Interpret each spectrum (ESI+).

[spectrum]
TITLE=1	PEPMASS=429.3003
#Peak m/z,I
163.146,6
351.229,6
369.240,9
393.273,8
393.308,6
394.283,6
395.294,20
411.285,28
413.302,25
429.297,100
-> Best ion formula, uncertain: C27H41O4+. A better scan would help confirm this. Confidence 0.86. Retention 7.8 min.
Assigned peaks: 351.229 C24H31O2+ (loss of C3H10O2); 369.240 C24H33O3+ (loss of C3H8O); 411.285 C27H39O3+ (loss of H2O); 429.297 C27H41O4+ (precursor)

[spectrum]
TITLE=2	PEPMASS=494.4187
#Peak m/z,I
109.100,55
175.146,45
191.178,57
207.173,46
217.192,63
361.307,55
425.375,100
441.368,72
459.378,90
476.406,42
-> Ion formula C30H56NO4+; adduct and structure open. Likely class: Prenol lipids. Confidence 1.00. Retention 7.8 min.
Assigned peaks: 109.100 C8H13+; 175.146 C13H19+; 207.173 C14H23O+; 361.307 C24H41O2+ (loss of C6H15NO2); 441.368 C30H49O2+ (loss of 2 H2O + NH3); 459.378 C30H51O3+ (loss of H2O + NH3); 476.406 C30H54NO3+ (loss of H2O)

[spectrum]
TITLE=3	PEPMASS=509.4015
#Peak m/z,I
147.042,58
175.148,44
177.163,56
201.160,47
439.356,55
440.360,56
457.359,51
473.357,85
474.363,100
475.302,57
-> Losses from the precursor: H2O + NH3 to 474.363. Retention 7.8 min.

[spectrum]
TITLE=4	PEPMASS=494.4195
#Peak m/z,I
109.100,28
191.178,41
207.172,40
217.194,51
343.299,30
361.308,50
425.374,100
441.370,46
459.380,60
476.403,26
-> Ion formula C30H56NO4+; adduct and structure open. Likely class: Prenol lipids. Confidence 1.00. Retention 7.9 min.
Assigned peaks: 109.100 C8H13+; 207.172 C14H23O+; 361.308 C24H41O2+ (loss of C6H15NO2); 441.370 C30H49O2+ (loss of 2 H2O + NH3); 459.380 C30H51O3+ (loss of H2O + NH3); 476.403 C30H54NO3+ (loss of H2O)

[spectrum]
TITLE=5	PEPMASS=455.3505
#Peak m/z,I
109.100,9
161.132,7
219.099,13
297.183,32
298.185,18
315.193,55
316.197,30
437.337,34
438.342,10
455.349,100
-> Best ion formula, uncertain: C30H47O3+. Confidence 0.81. Retention 7.9 min.
Assigned peaks: 109.100 C8H13+; 219.099 C13H15O3+; 297.183 C20H25O2+ (loss of C10H22O); 315.193 C20H27O3+ (loss of C10H20); 437.337 C30H45O2+ (loss of H2O); 455.349 C30H47O3+ (precursor)

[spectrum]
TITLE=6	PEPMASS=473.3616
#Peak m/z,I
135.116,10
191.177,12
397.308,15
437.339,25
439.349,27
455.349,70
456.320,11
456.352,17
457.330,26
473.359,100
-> Ion formula C30H49O4+; adduct and structure open. A better scan would help confirm this. Confidence 0.97. Retention 7.9 min.
Assigned peaks: 135.116 C10H15+; 397.308 C27H41O2+ (loss of C3H8O2); 437.339 C30H45O2+ (loss of 2 H2O); 455.349 C30H47O3+ (loss of H2O); 457.330 C29H45O4+ (loss of CH4); 473.359 C30H49O4+ (precursor)

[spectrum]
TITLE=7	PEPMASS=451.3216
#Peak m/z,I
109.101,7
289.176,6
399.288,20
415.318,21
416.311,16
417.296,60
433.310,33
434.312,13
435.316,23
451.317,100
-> Best ion formula, uncertain: C30H43O3+. Another ion of the same compound would help confirm this. Retention 7.9 min.

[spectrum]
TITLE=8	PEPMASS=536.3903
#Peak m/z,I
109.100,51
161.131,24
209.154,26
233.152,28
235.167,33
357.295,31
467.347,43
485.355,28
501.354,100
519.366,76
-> Candidate ion formulas, none certain: C26H54N3O8+ (score 0.18, explains 96%); C29H55NNaO6+ (score 0.09, explains 96%). Losses from the precursor: NH3 to 519.366, H2O + NH3 to 501.354. Retention 7.9 min.

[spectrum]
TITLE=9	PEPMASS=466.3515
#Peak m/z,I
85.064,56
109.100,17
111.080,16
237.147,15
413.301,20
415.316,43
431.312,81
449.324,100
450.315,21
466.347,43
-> Best ion formula, uncertain: C27H48NO5+. Confidence 0.73. Retention 7.9 min.
Assigned peaks: 85.064 C5H9O+; 109.100 C8H13+; 111.080 C7H11O+; 237.147 C14H21O3+; 413.301 C27H41O3+ (loss of 2 H2O + NH3); 431.312 C27H43O4+ (loss of H2O + NH3); 449.324 C27H45O5+ (loss of NH3); 466.347 C27H48NO5+ (precursor)

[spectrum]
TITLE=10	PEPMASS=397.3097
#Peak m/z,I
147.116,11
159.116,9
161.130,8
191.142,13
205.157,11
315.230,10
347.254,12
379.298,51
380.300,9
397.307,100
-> Best ion formula, uncertain: C27H41O2+. Confidence 0.83. Retention 7.9 min.
Assigned peaks: 147.116 C11H15+; 159.116 C12H15+; 191.142 C13H19O+; 205.157 C14H21O+ (loss of C13H20O); 315.230 C21H31O2+ (loss of C6H10); 379.298 C27H39O+ (loss of H2O); 397.307 C27H41O2+ (precursor)

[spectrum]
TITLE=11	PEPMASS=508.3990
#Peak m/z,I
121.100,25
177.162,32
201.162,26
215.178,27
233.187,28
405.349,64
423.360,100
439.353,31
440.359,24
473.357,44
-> Ion formula C30H54NO5+; adduct and structure open. Confidence 0.97. Retention 8.0 min.
Assigned peaks: 201.162 C15H21+; 215.178 C16H23+; 233.187 C16H25O+; 473.357 C30H49O4+ (loss of H2O + NH3)

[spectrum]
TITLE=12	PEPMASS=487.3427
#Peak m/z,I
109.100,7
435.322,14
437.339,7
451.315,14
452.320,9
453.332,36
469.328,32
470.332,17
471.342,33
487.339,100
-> Ion formula C30H47O5+; adduct and structure open. Retention 8.0 min.

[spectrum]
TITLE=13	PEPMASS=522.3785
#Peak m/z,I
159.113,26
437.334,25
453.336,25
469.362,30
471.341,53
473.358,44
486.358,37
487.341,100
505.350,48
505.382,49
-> Losses from the precursor: NH3 to 505.350, H2O + NH3 to 487.341, 2 H2O to 486.358. Retention 8.1 min.

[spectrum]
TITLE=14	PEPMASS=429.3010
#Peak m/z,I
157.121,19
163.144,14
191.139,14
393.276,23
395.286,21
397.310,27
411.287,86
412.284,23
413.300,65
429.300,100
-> Best ion formula, uncertain: C27H41O4+. A better scan would help confirm this. Retention 8.1 min.

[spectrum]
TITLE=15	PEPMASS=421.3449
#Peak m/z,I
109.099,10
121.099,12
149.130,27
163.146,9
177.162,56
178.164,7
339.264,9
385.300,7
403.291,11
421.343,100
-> Best ion formula, uncertain: C30H45O+. Possibly formed in the source. Confidence 0.78. Retention 8.1 min.
Assigned peaks: 109.099 C8H13+; 339.264 C24H35O+ (loss of C6H10); 421.343 C30H45O+ (precursor)

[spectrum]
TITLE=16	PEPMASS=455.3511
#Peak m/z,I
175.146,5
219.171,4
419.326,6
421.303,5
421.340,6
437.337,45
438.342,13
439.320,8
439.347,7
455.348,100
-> Likely formula C30H46O3 ([M+H]+, ion C30H47O3+). Confidence 0.79. Retention 8.1 min.
Assigned peaks: 175.146 C13H19+; 419.326 C30H43O+ (loss of 2 H2O); 437.337 C30H45O2+ (loss of H2O); 439.320 C29H43O3+ (loss of CH4); 455.348 C30H47O3+ (precursor)

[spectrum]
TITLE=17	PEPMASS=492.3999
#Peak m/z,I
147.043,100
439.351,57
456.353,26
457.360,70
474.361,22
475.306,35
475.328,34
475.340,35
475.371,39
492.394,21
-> Ion formula C30H54NO4+; adduct and structure open. A better scan would help confirm this. Retention 8.1 min.

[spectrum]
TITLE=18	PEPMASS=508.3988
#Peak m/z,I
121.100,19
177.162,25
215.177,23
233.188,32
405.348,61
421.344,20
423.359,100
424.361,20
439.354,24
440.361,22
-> Ion formula C30H54NO5+; adduct and structure open. Confidence 0.97. Retention 8.1 min.
Assigned peaks: 215.177 C16H23+; 233.188 C16H25O+

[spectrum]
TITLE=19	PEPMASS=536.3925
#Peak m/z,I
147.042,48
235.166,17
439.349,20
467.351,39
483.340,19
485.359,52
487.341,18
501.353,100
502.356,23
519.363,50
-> Best ion formula, uncertain: C31H54NO6+. Confidence 0.54. Retention 8.2 min.
Assigned peaks: 235.166 C15H23O2+; 487.341 C30H47O5+ (loss of CH7NO); 501.353 C31H49O5+ (loss of H2O + NH3); 519.363 C31H51O6+ (loss of NH3)

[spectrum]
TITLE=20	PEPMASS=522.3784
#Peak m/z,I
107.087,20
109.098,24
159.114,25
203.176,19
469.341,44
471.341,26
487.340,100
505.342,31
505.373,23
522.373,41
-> Best ion formula, uncertain: C30H52NO6+. Confidence 0.66. Retention 8.2 min.
Assigned peaks: 107.087 C8H11+; 487.340 C30H47O5+ (loss of H2O + NH3); 522.373 C30H52NO6+ (precursor)

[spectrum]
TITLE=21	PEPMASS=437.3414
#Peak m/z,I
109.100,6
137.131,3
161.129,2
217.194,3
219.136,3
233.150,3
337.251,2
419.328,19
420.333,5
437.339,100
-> Best ion formula, uncertain: C30H45O2+. A better scan would help confirm this. Confidence 0.75. Retention 8.2 min.
Assigned peaks: 109.100 C8H13+; 219.136 C14H19O2+; 337.251 C24H33O+ (loss of C6H12O); 419.328 C30H43O+ (loss of H2O); 437.339 C30H45O2+ (precursor)

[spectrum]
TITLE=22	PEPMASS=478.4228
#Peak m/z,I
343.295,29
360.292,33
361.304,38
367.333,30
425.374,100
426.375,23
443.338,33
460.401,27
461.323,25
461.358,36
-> Best ion formula, uncertain: C30H56NO3+. Much of the strong signal is not assigned to this ion. Retention 8.2 min.

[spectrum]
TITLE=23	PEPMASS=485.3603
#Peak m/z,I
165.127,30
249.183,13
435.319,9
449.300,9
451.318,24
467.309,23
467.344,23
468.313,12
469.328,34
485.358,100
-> Candidate ion formulas, none certain: C26H49N2O6+ (score 0.09, explains 88%). Retention 8.2 min.

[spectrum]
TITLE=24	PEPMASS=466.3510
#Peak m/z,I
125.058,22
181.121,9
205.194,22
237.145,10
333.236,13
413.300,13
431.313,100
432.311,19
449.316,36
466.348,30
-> Best ion formula, uncertain: C27H48NO5+. Confidence 0.57. Retention 8.3 min.
Assigned peaks: 125.058 C7H9O2+; 181.121 C11H17O2+; 413.300 C27H41O3+ (loss of 2 H2O + NH3); 431.313 C27H43O4+ (loss of H2O + NH3); 432.311 C26H42NO4+ (loss of CH6O); 466.348 C27H48NO5+ (precursor)

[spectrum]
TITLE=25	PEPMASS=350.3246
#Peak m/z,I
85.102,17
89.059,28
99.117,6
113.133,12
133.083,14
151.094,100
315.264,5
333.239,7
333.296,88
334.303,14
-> Tentatively 2-[2-(2-tridecoxyethoxy)ethoxy]ethanol, CCCCCCCCCCCCCOCCOCCOCCO or a related isomer (C19H40O4, [M+NH4]+). Confidence 0.52. Retention 8.3 min.
Assigned peaks: 85.102 C6H13+; 99.117 C7H15+; 113.133 C8H17+; 151.094 C6H15O4+ (loss of C13H29N); 333.296 C19H41O4+ (loss of NH3)
Candidates for C19H40O4 [M+NH4]+, with the chance of each: 30% 2-[2-(2-tridecoxyethoxy)ethoxy]ethanol, CCCCCCCCCCCCCOCCOCCOCCO; 70% none of these

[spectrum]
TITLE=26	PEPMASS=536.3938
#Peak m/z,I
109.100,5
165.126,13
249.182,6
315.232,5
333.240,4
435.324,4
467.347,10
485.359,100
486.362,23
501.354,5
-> Best ion formula, uncertain: C31H54NO6+. A better scan would help confirm this. Retention 8.3 min.

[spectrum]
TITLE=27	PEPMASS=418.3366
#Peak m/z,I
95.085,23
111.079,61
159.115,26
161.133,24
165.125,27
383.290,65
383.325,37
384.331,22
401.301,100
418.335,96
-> Best ion formula, uncertain: C26H44NO3+. A better scan would help confirm this. Confidence 0.77. Retention 8.3 min.
Assigned peaks: 95.085 C7H11+; 111.079 C7H11O+; 159.115 C12H15+; 165.125 C11H17O+; 383.290 C26H39O2+ (loss of H2O + NH3); 401.301 C26H41O3+ (loss of NH3); 418.335 C26H44NO3+ (precursor)

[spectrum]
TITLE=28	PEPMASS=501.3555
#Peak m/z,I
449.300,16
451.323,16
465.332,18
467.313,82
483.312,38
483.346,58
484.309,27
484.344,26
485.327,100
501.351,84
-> Best ion formula, uncertain: C31H49O5+. A better scan would help confirm this. Confidence 0.77. Retention 8.4 min.
Assigned peaks: 449.300 C30H41O3+ (loss of CH8O2); 451.323 C30H43O3+ (loss of CH6O2); 465.332 C31H45O3+ (loss of 2 H2O); 467.313 C30H43O4+ (loss of CH6O); 483.346 C31H47O4+ (loss of H2O); 485.327 C30H45O5+ (loss of CH4); 501.351 C31H49O5+ (precursor)

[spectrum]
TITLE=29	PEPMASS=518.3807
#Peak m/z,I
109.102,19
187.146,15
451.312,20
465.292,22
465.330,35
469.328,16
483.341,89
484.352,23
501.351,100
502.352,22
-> Candidate ion formulas, none certain: C26H52N3O7+ (score 0.52, explains 95%); C31H52NO5+ (score 0.42, explains 87%). If C26H52N3O7+: fragments: 501.351 C26H49N2O7+, 483.341 C26H47N2O6+, 469.328 C25H45N2O6+, 465.330 C26H45N2O5+, 451.312 C25H43N2O5+, 109.102 C8H13+. Losses from the precursor: NH3 to 501.351, H2O + NH3 to 483.341. Retention 8.4 min.

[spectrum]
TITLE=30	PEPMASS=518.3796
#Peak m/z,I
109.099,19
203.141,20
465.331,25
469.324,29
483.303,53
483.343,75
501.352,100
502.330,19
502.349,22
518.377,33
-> Losses from the precursor: NH3 to 501.352, H2O + NH3 to 483.343. Retention 8.4 min.

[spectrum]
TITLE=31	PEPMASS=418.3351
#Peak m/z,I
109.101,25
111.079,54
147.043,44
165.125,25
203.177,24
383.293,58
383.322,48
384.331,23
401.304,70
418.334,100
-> Candidate ion formulas, none certain: C23H48NO3S+ (score 0.45, explains 79%); C26H44NO3+ (score 0.18, explains 78%). Retention 8.5 min.

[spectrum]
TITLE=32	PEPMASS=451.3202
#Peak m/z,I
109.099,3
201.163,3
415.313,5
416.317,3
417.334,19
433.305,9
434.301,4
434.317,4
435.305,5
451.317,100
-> Best ion formula, uncertain: C30H43O3+. Another ion of the same compound would help confirm this. Retention 8.5 min.

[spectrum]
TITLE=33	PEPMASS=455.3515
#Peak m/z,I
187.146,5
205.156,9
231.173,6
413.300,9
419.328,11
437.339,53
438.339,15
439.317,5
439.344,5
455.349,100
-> Likely formula C30H46O3 ([M+H]+, ion C30H47O3+). Confidence 0.78. Retention 8.5 min.
Assigned peaks: 187.146 C14H19+; 205.156 C14H21O+; 231.173 C16H23O+; 413.300 C27H41O3+ (loss of C3H6); 419.328 C30H43O+ (loss of 2 H2O); 437.339 C30H45O2+ (loss of H2O); 439.317 C29H43O3+ (loss of CH4); 455.349 C30H47O3+ (precursor)

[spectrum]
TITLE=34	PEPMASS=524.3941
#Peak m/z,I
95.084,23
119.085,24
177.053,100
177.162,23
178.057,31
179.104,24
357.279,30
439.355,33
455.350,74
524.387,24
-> Best ion formula, uncertain: C30H54NO6+. A better scan would help confirm this. Confidence 0.84. Retention 8.5 min.
Assigned peaks: 95.084 C7H11+; 119.085 C9H11+; 177.053 C10H9O3+

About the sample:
Organism or sample type: Euphorbia platyclada
Acquired on: Maxis II q-TOF
Preparation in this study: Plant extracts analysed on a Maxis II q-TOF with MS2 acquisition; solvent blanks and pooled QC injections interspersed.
Title: Various plant parts
Accession: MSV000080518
